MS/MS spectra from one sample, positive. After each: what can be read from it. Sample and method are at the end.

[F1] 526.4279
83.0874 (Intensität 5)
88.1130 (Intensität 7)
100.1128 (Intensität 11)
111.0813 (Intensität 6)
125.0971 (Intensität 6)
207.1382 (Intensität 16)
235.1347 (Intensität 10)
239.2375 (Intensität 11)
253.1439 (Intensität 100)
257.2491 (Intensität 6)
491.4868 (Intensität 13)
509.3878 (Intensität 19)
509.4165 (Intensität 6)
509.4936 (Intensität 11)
By mass alone: 125.0971 C8H13O+, 111.0813 C7H11O+, 100.1128 C6H14N+, 88.1130 C5H14N+. Elutes at 5.4 min.

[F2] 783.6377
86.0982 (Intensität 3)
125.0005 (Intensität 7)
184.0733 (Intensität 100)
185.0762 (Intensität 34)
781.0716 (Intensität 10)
Tentative composition C43H89N2NaO6P+. This ion alone may not settle the call. Elutes at 6.3 min.

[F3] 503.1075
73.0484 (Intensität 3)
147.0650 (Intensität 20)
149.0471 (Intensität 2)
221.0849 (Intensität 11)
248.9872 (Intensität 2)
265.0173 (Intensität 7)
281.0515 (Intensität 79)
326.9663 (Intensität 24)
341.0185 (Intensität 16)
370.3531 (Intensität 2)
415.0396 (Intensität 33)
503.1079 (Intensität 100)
Likely siloxane background ion. Elutes at 6.9 min.

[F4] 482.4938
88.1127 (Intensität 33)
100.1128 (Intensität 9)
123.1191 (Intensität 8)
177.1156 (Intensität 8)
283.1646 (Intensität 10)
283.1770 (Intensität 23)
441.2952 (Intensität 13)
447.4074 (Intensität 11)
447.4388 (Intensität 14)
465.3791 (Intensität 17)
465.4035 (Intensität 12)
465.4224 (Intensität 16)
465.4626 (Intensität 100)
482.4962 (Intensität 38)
By mass alone: 100.1128 C6H14N+, 88.1127 C5H14N+. Elutes at 5.5 min.

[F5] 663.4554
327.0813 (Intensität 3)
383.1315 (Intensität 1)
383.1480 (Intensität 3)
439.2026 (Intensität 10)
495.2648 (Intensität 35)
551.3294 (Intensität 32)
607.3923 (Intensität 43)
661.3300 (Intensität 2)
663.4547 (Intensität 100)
[M+H]+ of C42H63O4P, probably Tris(2,4-di-tert-butylphenyl)phosphate, CC(C)(C)c1ccc(OP(=O)(Oc2ccc(C(C)(C)C)cc2C(C)(C)C)Oc2ccc(C(C)(C)C)cc2C(C)(C)C)c(C(C)(C)C)c1. Elutes at 7.5 min.
Chance of each structure for C42H63O4P [M+H]+: Tris(2,4-di-tert-butylphenyl)phosphate, CC(C)(C)c1ccc(OP(=O)(Oc2ccc(C(C)(C)C)cc2C(C)(C)C)Oc2ccc(C(C)(C)C)cc2C(C)(C)C)c(C(C)(C)C)c1 (0.79); tris(3,5-ditert-butylphenyl) phosphate, CC(C)(C)c1cc(OP(=O)(Oc2cc(C(C)(C)C)cc(C(C)(C)C)c2)Oc2cc(C(C)(C)C)cc(C(C)(C)C)c2)cc(C(C)(C)C)c1 (0.04); none of these (0.17)
Peak assignments: m/z 439.2026 C26H32O4P+; m/z 495.2648 C30H40O4P+; m/z 551.3294 C34H48O4P+; m/z 607.3923 C38H56O4P+ (C4H8 lost); m/z 663.4547 C42H64O4P+ (precursor)

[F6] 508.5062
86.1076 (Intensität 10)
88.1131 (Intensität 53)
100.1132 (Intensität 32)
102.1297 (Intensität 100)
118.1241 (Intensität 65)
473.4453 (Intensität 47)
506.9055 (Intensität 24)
By mass alone: 118.1241 C6H16NO+, 100.1132 C6H14N+, 88.1131 C5H14N+. Elutes at 5.7 min.

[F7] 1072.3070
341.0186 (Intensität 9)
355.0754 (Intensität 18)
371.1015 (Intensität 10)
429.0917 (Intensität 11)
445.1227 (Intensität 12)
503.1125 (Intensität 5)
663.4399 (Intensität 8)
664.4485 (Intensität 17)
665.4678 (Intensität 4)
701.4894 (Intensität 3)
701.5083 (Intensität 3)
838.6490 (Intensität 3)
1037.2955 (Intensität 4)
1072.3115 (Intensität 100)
Likely siloxane background ion. A better scan would help confirm this. Elutes at 7.7 min.

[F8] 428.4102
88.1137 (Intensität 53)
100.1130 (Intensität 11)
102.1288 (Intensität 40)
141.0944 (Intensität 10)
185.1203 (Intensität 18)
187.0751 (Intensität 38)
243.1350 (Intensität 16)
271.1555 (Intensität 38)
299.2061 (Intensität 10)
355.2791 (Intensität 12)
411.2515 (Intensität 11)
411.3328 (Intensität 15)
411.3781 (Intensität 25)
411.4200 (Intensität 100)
By mass alone: 102.1288 C6H16N+, 100.1130 C6H14N+. Elutes at 5.4 min.

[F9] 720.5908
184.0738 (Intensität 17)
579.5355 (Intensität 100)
Likely the lipid PC O-32:0 (C40H82NO7P, [M+H]+). A better scan would help confirm this. Elutes at 7.2 min.
Peak assignments: m/z 184.0738 C5H15NO4P+; m/z 579.5355 C37H71O4+

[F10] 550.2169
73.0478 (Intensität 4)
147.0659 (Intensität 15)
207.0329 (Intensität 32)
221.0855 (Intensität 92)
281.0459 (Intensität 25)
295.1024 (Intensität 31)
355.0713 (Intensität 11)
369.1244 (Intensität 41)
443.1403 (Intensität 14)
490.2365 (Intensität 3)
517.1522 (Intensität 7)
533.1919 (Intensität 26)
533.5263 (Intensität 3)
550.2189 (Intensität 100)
Likely siloxane background ion. Elutes at 7.6 min.

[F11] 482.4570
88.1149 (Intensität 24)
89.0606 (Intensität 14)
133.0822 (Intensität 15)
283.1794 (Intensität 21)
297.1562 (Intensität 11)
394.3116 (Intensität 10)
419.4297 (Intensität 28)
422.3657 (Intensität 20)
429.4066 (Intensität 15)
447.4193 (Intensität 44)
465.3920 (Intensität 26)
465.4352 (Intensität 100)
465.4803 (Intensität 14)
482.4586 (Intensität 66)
Tentative composition C30H60NO3+. A better scan would help confirm this. Elutes at 5.3 min.

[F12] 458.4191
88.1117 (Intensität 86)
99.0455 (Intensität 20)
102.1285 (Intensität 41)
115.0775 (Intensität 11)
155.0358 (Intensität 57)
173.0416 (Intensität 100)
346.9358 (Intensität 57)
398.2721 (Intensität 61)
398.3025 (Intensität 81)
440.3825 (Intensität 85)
By mass alone: 102.1285 C6H16N+, 99.0455 C5H7O2+, 88.1117 C5H14N+. Elutes at 5.5 min.

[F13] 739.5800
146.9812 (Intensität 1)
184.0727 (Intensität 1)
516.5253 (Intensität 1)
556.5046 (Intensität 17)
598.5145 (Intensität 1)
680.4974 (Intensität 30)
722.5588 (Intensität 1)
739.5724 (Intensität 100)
Likely formula C40H81N2O6P ([M+Na]+, ion C40H81N2NaO6P+). Elutes at 6.3 min.
Peak assignments: m/z 680.4974 C37H72NNaO6P+ (C3H9N lost); m/z 739.5724 C40H81N2NaO6P+ (precursor)

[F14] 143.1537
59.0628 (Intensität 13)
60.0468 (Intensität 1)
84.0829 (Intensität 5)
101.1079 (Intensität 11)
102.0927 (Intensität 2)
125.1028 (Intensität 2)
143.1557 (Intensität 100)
Likely formula C8H18N2 ([M+H]+, ion C8H19N2+). Elutes at 7.4 min.

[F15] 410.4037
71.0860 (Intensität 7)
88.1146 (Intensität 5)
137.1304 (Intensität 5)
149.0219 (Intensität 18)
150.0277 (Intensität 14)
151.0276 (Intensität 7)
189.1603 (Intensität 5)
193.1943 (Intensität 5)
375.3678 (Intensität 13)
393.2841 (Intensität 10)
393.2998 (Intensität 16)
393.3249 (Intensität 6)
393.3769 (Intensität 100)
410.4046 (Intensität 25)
Losses from the precursor: NH3 to 393.3769, H2O + NH3 to 375.3678. By mass alone: 71.0860 C5H11+. Elutes at 5.4 min.

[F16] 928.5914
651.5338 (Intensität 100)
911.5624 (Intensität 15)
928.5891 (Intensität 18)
A weak lead: PI 40:6, C49H83O13P, [M+NH4]+. Elutes at 5.6 min.
Peak assignments: m/z 911.5624 C49H84O13P+ (NH3 lost); m/z 928.5891 C49H87NO13P+ (precursor)

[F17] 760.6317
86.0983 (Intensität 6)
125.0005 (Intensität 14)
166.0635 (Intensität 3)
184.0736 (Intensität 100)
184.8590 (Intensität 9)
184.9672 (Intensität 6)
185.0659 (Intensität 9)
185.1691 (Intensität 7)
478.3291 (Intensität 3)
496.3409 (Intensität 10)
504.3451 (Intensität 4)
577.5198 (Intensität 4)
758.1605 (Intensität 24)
Likely formula C42H83N2O6P ([M+NH4]+, ion C42H87N3O6P+). Elutes at 6.8 min.
Peak assignments: m/z 125.0005 C2H6O4P+; m/z 504.3451 C26H51NO6P+

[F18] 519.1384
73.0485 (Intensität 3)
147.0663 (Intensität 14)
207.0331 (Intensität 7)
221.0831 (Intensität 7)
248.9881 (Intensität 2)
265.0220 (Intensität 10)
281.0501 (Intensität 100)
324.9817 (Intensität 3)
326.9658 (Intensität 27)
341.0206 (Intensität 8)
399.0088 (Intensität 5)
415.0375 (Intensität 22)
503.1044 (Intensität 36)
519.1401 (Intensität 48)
Likely siloxane background ion. Elutes at 6.9 min.

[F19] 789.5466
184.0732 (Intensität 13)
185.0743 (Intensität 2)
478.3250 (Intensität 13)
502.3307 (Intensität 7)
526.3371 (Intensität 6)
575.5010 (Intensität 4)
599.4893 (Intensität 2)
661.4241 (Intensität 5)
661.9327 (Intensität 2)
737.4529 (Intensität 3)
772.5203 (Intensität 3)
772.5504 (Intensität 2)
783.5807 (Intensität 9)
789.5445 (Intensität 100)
Losses from the precursor: NH3 to 772.5203. Elutes at 6.3 min.

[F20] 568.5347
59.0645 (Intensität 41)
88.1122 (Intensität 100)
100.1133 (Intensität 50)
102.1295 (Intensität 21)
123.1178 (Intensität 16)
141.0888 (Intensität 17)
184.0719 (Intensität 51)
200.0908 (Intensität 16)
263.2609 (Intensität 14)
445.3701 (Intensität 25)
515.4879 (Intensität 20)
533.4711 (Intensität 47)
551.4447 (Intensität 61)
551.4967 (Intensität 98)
By mass alone: 123.1178 C9H15+, 100.1133 C6H14N+, 88.1122 C5H14N+. Elutes at 5.4 min.

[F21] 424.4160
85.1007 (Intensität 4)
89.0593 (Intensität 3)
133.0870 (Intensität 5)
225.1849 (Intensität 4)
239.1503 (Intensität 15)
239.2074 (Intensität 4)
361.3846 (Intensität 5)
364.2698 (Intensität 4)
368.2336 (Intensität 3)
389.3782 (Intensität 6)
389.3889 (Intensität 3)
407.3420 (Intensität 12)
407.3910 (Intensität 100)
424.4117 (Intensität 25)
Tentative composition C27H54NO2+. A better scan would help confirm this. Elutes at 5.7 min.
Peak assignments: m/z 225.1849 C14H25O2+; m/z 361.3846 C26H49+ (CH5NO2 lost); m/z 389.3782 C27H49O+ (H2O + NH3 lost); m/z 407.3910 C27H51O2+ (NH3 lost); m/z 424.4117 C27H54NO2+ (precursor)

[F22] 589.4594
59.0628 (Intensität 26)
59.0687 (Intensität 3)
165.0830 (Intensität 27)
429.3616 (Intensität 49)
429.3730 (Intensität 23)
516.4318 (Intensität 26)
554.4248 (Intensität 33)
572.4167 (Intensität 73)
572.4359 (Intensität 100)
Formula candidates: C35H61N2O5+ (score 0.45, explains 77%). Losses from the precursor: NH3 to 572.4359, H2O + NH3 to 554.4248. Elutes at 5.7 min.

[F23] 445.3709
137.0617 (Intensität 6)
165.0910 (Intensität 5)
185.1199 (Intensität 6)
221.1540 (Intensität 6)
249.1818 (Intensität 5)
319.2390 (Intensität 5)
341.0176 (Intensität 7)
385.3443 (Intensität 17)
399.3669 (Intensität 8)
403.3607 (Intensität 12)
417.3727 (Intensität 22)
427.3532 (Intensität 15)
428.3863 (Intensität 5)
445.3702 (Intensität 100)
Losses from the precursor: C2H2O to 403.3607, CH2O2 to 399.3669. Elutes at 6.4 min.

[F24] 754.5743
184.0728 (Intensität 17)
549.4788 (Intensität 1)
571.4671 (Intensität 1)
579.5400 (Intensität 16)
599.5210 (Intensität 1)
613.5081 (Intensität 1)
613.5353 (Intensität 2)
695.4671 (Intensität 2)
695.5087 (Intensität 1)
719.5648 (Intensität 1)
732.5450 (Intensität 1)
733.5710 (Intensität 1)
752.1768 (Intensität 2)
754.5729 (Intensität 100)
Tentative composition C43H81NO7P+. Elutes at 6.5 min.
Peak assignments: m/z 184.0728 C5H15NO4P+; m/z 613.5353 C37H74O4P+; m/z 754.5729 C43H81NO7P+ (precursor)

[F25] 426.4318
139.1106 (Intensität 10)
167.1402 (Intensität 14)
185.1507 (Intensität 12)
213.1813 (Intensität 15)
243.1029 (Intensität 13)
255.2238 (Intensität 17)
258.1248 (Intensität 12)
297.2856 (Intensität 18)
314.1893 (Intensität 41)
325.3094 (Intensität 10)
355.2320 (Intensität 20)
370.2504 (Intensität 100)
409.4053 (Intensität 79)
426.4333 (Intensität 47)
Tentative composition C27H56NO2+. Much of the strong signal is not assigned to this ion. Elutes at 5.8 min.

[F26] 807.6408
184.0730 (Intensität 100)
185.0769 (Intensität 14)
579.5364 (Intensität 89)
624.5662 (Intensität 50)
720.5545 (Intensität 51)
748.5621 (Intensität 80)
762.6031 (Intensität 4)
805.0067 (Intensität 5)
Tentative composition C45H89N2NaO6P+. A better scan would help confirm this. Elutes at 7.3 min.
Peak assignments: m/z 748.5621 C42H80NNaO6P+ (C3H9N lost)

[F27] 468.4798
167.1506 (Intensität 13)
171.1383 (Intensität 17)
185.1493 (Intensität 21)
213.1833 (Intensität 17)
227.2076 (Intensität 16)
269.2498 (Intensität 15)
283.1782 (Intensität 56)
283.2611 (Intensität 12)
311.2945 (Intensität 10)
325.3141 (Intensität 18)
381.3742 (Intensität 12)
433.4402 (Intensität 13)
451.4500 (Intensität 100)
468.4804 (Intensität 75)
Tentative composition C30H62NO2+. Elutes at 6.8 min.
Peak assignments: m/z 171.1383 C10H19O2+; m/z 269.2498 C17H33O2+; m/z 311.2945 C20H39O2+; m/z 381.3742 C25H49O2+ (C5H13N lost); m/z 433.4402 C30H57O+ (H2O + NH3 lost); m/z 451.4500 C30H59O2+ (NH3 lost); m/z 468.4804 C30H62NO2+ (precursor)

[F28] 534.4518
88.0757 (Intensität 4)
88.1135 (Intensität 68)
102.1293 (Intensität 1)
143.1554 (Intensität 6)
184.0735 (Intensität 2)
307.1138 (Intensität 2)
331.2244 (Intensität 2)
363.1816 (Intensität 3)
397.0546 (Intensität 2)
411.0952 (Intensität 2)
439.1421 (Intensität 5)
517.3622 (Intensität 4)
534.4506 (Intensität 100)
By mass alone: 143.1554 C8H19N2+, 88.0757 C4H10NO+. Elutes at 5.4 min.

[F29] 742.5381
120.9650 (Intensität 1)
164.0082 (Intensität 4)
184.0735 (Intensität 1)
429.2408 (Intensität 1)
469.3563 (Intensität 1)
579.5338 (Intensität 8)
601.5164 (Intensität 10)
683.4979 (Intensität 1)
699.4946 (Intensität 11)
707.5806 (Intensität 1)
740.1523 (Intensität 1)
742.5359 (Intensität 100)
Tentative composition C39H78NNaO8P+. Class: Glycerophospholipids. Elutes at 7.3 min.
Peak assignments: m/z 164.0082 C2H8NNaO4P+; m/z 429.2408 C20H39NaO6P+; m/z 601.5164 C37H70NaO4+; m/z 683.4979 C37H73NaO7P+ (C2H5NO lost); m/z 699.4946 C37H73NaO8P+ (C2H5N lost); m/z 742.5359 C39H78NNaO8P+ (precursor)

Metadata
Sample origin: Mus musculus
Health: control
Enos background: +/+
Material: plasma
Genotype: db/m
Title: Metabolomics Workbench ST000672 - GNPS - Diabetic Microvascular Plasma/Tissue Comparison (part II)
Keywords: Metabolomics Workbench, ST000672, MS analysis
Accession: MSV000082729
